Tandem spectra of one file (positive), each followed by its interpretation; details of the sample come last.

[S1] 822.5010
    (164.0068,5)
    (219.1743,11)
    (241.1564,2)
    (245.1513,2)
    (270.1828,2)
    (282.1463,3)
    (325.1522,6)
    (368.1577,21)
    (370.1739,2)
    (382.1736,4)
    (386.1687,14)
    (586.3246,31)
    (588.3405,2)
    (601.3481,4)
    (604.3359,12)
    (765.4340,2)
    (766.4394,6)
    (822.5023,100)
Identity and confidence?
Peaks explained: 386.1687 C18H25N3NaO5+, 368.1577 C18H23N3NaO4+. Likely formula C48H69N3O7 ([M+Na]+, ion C48H69N3NaO7+). Observed at 42.6 min.
Structure candidates for C48H69N3O7 [M+Na]+, most likely first: CC(C)(C)c1cc(Cn2c(=O)n(Cc3cc(C(C)(C)C)c(O)c(C(C)(C)C)c3)c(=O)n(Cc3cc(C(C)(C)C)c(O)c(C(C)(C)CO)c3)c2=O)cc(C(C)(C)C)c1O (in silico): 0.07; CC(C)(C)c1cc(Cn2c(=O)n(Cc3cc(C(C)(C)C)c(O)c(C(C)(C)C)c3)c(=O)n(C(O)c3cc(C(C)(C)C)c(O)c(C(C)(C)C)c3)c2=O)cc(C(C)(C)C)c1O (in silico): 0.04; CC(C)(C)c1cc(Cn2c(=O)n(Cc3cc(C(C)(C)C)c(O)c(C(C)(C)C)c3)c(=O)n(Cc3cc(C(C)(C)C)c(O)c(C(C)(C)C)c3O)c2=O)cc(C(C)(C)C)c1O (in silico): 0.04; other: 0.85

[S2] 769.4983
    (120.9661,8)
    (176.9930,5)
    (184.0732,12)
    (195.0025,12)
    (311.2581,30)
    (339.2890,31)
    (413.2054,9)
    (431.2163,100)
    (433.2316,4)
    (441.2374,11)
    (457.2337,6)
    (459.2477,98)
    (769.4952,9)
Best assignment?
Peaks explained: 459.2477 C21H41NaO7P+, 441.2374 C21H39NaO6P+, 431.2163 C19H37NaO7P+, 339.2890 C21H39O3+, 311.2581 C19H35O3+, 195.0025 C3H9NaO6P+. Best ion formula, uncertain: C40H75NaO10P+. Class: Glycerophospholipids. Observed at 42.8 min.

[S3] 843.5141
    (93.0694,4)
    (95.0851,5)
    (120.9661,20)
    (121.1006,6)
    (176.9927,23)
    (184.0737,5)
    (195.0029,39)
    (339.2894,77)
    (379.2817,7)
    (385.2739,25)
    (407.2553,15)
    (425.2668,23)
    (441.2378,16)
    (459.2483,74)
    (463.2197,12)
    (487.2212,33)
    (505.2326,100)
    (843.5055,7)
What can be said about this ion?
Fragment formulas: 339.2894 C21H39O3+, 195.0029 C3H9NaO6P+. Best ion formula, uncertain: C46H77NaO10P+. Observed at 43.0 min.

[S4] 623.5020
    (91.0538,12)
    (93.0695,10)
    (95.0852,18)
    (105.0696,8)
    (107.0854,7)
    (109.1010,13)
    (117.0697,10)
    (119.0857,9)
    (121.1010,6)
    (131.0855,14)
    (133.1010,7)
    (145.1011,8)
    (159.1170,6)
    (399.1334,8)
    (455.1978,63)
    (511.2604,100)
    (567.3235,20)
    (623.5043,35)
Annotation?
Best ion formula, uncertain: C41H67O4+. This scan alone may not settle the call. Much of the strong signal is not assigned to this ion. Observed at 43.0 min.

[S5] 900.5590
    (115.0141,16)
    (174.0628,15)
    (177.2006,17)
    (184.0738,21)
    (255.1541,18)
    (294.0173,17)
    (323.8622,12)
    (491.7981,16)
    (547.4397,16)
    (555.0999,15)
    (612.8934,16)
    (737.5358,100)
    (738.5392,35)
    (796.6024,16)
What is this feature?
Best ion formula, uncertain: C47H83NO13P+. Another ion of the same compound would help confirm this. Observed at 43.2 min.

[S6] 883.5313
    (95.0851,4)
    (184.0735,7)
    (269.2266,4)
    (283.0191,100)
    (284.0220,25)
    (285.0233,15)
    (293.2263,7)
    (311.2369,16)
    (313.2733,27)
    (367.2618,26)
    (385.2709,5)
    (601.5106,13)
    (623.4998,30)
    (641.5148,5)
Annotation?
Peaks explained: 623.4998 C34H72O7P+, 313.2733 C19H37O3+, 311.2369 C22H31O+, 293.2263 C22H29+. The ion is C47H80O13P+. Observed at 43.4 min.

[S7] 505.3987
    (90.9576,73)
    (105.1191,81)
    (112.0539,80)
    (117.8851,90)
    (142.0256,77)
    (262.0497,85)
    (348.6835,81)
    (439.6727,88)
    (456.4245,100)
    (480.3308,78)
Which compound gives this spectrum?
The ion is C30H53N2O4+. This scan alone may not settle the call. Observed at 43.6 min.

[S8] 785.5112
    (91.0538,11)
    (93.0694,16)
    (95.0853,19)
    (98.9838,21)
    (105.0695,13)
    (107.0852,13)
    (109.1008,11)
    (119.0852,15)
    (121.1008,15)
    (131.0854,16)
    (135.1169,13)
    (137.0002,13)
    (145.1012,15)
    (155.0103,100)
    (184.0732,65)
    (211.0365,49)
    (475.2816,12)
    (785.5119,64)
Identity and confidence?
Small ions: 145.1012 C11H13+, 131.0854 C10H11+, 119.0852 C9H11+, 95.0853 C7H11+, 93.0694 C7H9+. Observed at 43.7 min.

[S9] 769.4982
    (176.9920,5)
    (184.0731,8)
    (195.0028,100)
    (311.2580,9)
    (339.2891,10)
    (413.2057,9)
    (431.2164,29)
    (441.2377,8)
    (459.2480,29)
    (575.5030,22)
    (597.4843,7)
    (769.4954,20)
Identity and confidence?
Best ion formula, uncertain: C40H75NaO10P+. Observed at 43.8 min.

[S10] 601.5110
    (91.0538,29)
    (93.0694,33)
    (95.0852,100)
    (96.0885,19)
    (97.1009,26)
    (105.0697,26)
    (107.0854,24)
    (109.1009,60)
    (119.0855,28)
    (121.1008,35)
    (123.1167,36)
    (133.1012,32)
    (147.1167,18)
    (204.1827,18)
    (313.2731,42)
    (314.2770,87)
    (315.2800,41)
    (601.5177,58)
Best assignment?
Small ions: 123.1167 C9H15+, 121.1008 C9H13+, 109.1009 C8H13+, 95.0852 C7H11+, 93.0694 C7H9+. Observed at 44.6 min.

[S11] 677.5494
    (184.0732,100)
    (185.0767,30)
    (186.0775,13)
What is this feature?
Likely inorganic or metal-containing ion. This scan alone may not settle the call. Observed at 44.6 min.

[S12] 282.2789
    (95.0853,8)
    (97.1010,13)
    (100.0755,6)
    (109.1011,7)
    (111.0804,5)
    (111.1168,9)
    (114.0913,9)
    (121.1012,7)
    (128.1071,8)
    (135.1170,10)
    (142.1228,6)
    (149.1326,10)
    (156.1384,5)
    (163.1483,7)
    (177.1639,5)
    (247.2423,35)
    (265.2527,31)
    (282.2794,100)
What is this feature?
Peaks explained: 265.2527 C18H33O+, 247.2423 C18H31+, 149.1326 C11H17+, 135.1170 C10H15+, 114.0913 C6H12NO+, 97.1010 C7H13+. Tentatively the lipid FA 18:1 amide (C18H35NO, [M+H]+). Observed at 44.9 min.

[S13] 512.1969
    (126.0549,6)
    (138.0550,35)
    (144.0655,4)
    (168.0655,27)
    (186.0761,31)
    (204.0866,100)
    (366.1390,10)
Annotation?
Peaks explained: 204.0866 C8H14NO5+, 138.0550 C7H8NO2+. Tentatively globo-H, CC(=O)NC1C(O)OC(CO)C(O)C1OC1OC(CO)C(O)C(O)C1OC1OC(C)C(O)C(O)C1O or a related isomer (C20H35NO15, [M+H-H2O]+). Class: Organooxygen compounds. Observed at 45.0 min.
Structure candidates for C20H35NO15 [M+H-H2O]+, most likely first: globo-H, CC(=O)NC1C(O)OC(CO)C(O)C1OC1OC(CO)C(O)C(O)C1OC1OC(C)C(O)C(O)C1O: 0.31; Glycan Le-X Trisaccharide, CC(=O)NC1C(O)OC(CO)C(OC2OC(CO)C(O)C(O)C2O)C1OC1OC(C)C(O)C(O)C1O: 0.08; Glycan Le-A Trisaccharide, CC(=O)NC1C(O)OC(CO)C(OC2OC(C)C(O)C(O)C2O)C1OC1OC(CO)C(O)C(O)C1O: 0.06; other: 0.55

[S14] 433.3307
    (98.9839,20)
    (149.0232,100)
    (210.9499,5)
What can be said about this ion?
Best ion formula, uncertain: C27H45O4+. Observed at 45.0 min.
Structure candidates for C27H44O4 [M+H]+, most likely first: 2-O-decyl 1-O-nonyl benzene-1,2-dicarboxylate, CCCCCCCCCCOC(=O)c1ccccc1C(=O)OCCCCCCCCC: 0.16; other: 0.84

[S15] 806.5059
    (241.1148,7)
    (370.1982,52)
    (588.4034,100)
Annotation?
Likely formula C48H69N3O6 ([M+Na]+, ion C48H69N3NaO6+). Class: Benzene and substituted derivatives. This scan alone may not settle the call. Observed at 45.4 min.
Structure candidates for C48H69N3O6 [M+Na]+, most likely first: Irganox 3114, CC(C)(C)c1cc(Cn2c(=O)n(Cc3cc(C(C)(C)C)c(O)c(C(C)(C)C)c3)c(=O)n(Cc3cc(C(C)(C)C)c(O)c(C(C)(C)C)c3)c2=O)cc(C(C)(C)C)c1O: 0.30; other: 0.70

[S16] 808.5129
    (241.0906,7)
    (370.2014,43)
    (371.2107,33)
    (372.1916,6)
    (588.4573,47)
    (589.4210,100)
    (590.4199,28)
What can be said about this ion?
Best ion formula, uncertain: C48H69N3NaO6+. The selected precursor is its M+2 isotope peak. Observed at 45.6 min.

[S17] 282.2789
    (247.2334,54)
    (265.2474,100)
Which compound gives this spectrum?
Best ion formula, uncertain: C18H36NO+. Much of the strong signal is not assigned to this ion. Observed at 45.9 min.

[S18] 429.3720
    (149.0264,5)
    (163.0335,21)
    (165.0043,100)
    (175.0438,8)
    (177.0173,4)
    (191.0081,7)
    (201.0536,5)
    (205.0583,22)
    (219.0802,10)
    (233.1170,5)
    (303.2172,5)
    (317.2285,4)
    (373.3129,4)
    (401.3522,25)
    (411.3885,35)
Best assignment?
The ion is C29H49O2+. This scan alone may not settle the call. Much of the strong signal is not assigned to this ion. Observed at 46.4 min.

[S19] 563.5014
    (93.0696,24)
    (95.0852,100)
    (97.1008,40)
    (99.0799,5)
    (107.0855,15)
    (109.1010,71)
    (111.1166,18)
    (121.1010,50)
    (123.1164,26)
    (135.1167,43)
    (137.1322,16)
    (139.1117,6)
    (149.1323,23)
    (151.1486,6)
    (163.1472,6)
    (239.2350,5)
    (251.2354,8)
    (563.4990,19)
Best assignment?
Peaks explained: 135.1167 C10H15+, 121.1010 C9H13+, 109.1010 C8H13+, 95.0852 C7H11+. Best ion formula, uncertain: C36H67O4+. Observed at 46.4 min.

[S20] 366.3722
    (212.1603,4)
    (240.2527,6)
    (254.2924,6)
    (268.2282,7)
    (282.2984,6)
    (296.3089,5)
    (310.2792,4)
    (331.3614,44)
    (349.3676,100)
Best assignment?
The ion is C24H48NO+. This scan alone may not settle the call. Observed at 46.6 min.

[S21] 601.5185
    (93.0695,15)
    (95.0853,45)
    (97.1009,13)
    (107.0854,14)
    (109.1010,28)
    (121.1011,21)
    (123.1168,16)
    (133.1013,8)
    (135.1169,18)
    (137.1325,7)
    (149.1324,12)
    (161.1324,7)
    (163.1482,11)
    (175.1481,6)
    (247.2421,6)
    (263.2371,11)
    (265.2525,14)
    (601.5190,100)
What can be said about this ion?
Main product ions: 109.1010 C8H13+, 95.0853 C7H11+. Likely formula C39H70O5 ([M+H-H2O]+, ion C39H69O4+). Observed at 46.6 min.

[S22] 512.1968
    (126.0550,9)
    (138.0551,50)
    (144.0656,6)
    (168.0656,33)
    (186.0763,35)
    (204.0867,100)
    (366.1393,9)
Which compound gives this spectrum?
Fragments: 204.0867 C8H14NO5+, 186.0763 C8H12NO4+, 138.0551 C7H8NO2+. Tentatively globo-H, CC(=O)NC1C(O)OC(CO)C(O)C1OC1OC(CO)C(O)C(O)C1OC1OC(C)C(O)C(O)C1O or a related isomer (C20H35NO15, [M+H-H2O]+). Class: Organooxygen compounds. Observed at 46.8 min.
Structure candidates for C20H35NO15 [M+H-H2O]+, most likely first: globo-H, CC(=O)NC1C(O)OC(CO)C(O)C1OC1OC(CO)C(O)C(O)C1OC1OC(C)C(O)C(O)C1O: 0.31; Glycan Le-X Trisaccharide, CC(=O)NC1C(O)OC(CO)C(OC2OC(CO)C(O)C(O)C2O)C1OC1OC(C)C(O)C(O)C1O: 0.08; Glycan Le-A Trisaccharide, CC(=O)NC1C(O)OC(CO)C(OC2OC(C)C(O)C(O)C2O)C1OC1OC(CO)C(O)C(O)C1O: 0.06; other: 0.55

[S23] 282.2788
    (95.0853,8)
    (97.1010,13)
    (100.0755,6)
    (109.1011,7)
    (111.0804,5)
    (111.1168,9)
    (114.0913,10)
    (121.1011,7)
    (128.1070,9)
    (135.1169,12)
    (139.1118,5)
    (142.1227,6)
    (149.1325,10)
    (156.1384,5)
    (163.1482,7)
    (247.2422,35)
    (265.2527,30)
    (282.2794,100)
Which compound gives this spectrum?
Fragments: 265.2527 C18H33O+, 247.2422 C18H31+. Tentatively the lipid FA 18:1 amide (C18H35NO, [M+H]+). Observed at 47.0 min.

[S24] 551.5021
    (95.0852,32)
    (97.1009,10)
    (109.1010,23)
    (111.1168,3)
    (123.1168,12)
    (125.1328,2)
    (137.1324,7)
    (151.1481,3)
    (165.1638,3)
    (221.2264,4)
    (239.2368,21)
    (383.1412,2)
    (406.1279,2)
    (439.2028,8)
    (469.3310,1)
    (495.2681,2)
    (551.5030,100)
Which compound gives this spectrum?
Assigned ions: 239.2368 C16H31O+, 123.1168 C9H15+, 109.1010 C8H13+, 95.0852 C7H11+. The ion is C35H67O4+. Class: Glycerolipids. Observed at 47.1 min.

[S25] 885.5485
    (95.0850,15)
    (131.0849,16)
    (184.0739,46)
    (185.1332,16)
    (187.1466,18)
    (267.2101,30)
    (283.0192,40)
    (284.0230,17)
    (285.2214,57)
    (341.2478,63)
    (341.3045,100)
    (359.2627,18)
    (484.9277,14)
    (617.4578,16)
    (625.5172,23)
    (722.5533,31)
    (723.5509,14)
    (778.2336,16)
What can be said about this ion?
Small ions: 131.0849 C10H11+, 95.0850 C7H11+. Observed at 47.3 min.

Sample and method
Organism or sample type: Homo sapiens
MS platform: LTQ Orbitrap Velos
Method: lipidomics, positive mode
Treatment: icMERS-CoV infection
Material: Calu-3 2B4 cells
Time: 24 hours
Study: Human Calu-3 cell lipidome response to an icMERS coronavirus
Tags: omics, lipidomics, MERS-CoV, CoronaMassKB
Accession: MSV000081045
